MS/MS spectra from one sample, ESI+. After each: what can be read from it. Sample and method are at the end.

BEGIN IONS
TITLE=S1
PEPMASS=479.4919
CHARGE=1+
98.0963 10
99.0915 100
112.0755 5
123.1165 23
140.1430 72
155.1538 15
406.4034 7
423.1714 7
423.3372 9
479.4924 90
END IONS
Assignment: Ion C31H63N2O+, likely [M+H]+ of C31H62N2O; structure open. RT 51.8 min.
Chance of each structure for C31H62N2O [M+H]+: CCCCCCCCCCCCCCCCCCCCCC(=O)NC1CC(C)(C)NC(C)(C)C1 (in silico), p=18%; none of these, p=82%
Peaks: m/z 479.4924 precursor; m/z 406.4034 C27H52NO+ loss of C4H11N; m/z 155.1538 C9H19N2+; m/z 140.1430 C9H18N+; m/z 123.1165 C9H15+; m/z 112.0755 C6H10NO+; m/z 99.0915 C5H11N2+; m/z 98.0963 C6H12N+

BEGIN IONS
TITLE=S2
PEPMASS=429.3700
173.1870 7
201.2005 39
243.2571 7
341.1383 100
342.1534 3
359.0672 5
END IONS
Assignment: Reads as siloxane background ion. This scan alone may not settle the call. RT 51.8 min.

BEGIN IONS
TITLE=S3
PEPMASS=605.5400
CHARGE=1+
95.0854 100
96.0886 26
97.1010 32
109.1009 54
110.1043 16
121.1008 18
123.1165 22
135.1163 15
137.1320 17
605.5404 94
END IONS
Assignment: By mass alone: 137.1320 C10H17+, 135.1163 C10H15+, 123.1165 C9H15+, 121.1008 C9H13+, 109.1009 C8H13+, 97.1010 C7H13+, 95.0854 C7H11+. RT 51.8 min.

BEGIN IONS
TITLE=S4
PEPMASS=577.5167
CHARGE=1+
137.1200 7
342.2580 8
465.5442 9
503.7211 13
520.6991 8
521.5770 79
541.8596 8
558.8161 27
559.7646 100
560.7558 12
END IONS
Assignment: The ion is C37H69O4+. This scan alone may not settle the call. RT 52.0 min.

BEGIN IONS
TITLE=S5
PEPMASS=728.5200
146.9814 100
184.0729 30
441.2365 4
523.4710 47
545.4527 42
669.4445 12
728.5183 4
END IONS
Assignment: Ion C38H76NNaO8P+, likely [M+Na]+ of C38H76NO8P; structure open. Class: Glycerophospholipids. RT 52.0 min.
Peaks: m/z 728.5183 precursor; m/z 669.4445 C35H67NaO8P+ loss of C3H9N; m/z 146.9814 C2H5NaO4P+

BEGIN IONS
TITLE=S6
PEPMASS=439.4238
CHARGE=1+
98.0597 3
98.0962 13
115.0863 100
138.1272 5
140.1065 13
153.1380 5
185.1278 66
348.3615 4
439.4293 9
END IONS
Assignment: Candidate ion formulas, none certain: C27H55N2O2+ (100% of fragment height). If right, neutral C27H54N2O2, [M+H]+. If C27H55N2O2+: assigned ions: 185.1278 C9H17N2O2+, 153.1380 C9H17N2+, 140.1065 C8H14NO+, 138.1272 C9H16N+, 115.0863 C5H11N2O+, 98.0962 C6H12N+. RT 52.1 min.

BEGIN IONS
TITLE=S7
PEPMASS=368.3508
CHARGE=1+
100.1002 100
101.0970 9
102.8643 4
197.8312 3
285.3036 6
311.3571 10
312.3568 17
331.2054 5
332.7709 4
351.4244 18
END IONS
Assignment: Tentative composition C23H46NO2+. This scan alone may not settle the call. Some main peaks are unassigned, so the spectrum may be mixed. RT 52.1 min.

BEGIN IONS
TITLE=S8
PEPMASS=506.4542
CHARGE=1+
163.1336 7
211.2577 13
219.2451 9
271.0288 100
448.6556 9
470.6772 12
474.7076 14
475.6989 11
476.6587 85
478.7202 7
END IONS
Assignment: The ion is C32H60NO3+. This scan alone may not settle the call. RT 52.1 min.

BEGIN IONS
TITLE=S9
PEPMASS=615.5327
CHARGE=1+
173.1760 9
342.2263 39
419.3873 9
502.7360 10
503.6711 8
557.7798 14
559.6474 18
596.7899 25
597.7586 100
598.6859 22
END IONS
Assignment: Tentative composition C40H71O4+. This scan alone may not settle the call. RT 52.1 min.

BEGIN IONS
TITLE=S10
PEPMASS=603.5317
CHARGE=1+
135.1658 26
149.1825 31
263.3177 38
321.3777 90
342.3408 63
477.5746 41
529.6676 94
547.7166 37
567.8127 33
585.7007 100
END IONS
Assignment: Tentative composition C39H71O4+. RT 52.2 min.

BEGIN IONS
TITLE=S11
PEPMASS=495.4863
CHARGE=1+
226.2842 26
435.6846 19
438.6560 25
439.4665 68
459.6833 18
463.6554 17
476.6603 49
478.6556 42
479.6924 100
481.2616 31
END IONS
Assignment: The ion is C31H63N2O2+. This scan alone may not settle the call. RT 52.2 min.

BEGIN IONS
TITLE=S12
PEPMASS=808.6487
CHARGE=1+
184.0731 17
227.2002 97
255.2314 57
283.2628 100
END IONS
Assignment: Likely CCCCCCCCCCCCCCCC(=O)OCCOCCOCCOCCOCCOCCOCCOCCOC(=O)CCCCCCCCCCC or a close isomer (C44H86O11, [M+NH4]+). Class: Glycerolipids. RT 52.2 min.
Chance of each structure for C44H86O11 [M+NH4]+: CCCCCCCCCCCCCCCC(=O)OCCOCCOCCOCCOCCOCCOCCOCCOC(=O)CCCCCCCCCCC, p=79%; none of these, p=21%
Peaks: m/z 283.2628 C18H35O2+; m/z 255.2314 C16H31O2+; m/z 227.2002 C14H27O2+; m/z 184.0731 C9H12O4+•

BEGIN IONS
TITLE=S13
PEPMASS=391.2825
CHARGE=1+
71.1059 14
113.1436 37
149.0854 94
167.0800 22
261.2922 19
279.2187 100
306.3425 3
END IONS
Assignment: Tentative composition C24H39O4+. This scan alone may not settle the call. Some main peaks are unassigned, so the spectrum may be mixed. RT 52.3 min.

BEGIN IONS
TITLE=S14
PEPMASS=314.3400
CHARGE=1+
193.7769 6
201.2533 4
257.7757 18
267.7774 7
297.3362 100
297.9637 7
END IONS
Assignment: Tentative composition C20H44NO+. RT 52.3 min.
Chance of each structure for C20H43NO [M+H]+: Paecilaminol, CCC(C)CC(C)CCCCCCCCCCC(O)C(C)N, p=11%; none of these, p=89%

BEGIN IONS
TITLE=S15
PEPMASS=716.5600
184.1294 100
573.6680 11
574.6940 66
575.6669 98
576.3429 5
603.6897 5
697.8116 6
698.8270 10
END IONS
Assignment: Tentative composition C40H79NO7P+. This scan alone may not settle the call. Some main peaks are unassigned, so the spectrum may be mixed. RT 52.3 min.

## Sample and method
Organism: Homo sapiens
Acquired on: LTQ Orbitrap Velos
Study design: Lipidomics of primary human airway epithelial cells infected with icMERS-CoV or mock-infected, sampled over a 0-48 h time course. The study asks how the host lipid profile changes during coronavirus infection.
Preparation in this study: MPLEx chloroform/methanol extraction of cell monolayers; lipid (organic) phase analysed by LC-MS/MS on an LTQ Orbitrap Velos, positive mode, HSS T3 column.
Material: primary human airway epithelial cells
Method: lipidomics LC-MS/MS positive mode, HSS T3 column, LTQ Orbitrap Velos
Treatment: icMERS-CoV infection
Time: 24 h
Study: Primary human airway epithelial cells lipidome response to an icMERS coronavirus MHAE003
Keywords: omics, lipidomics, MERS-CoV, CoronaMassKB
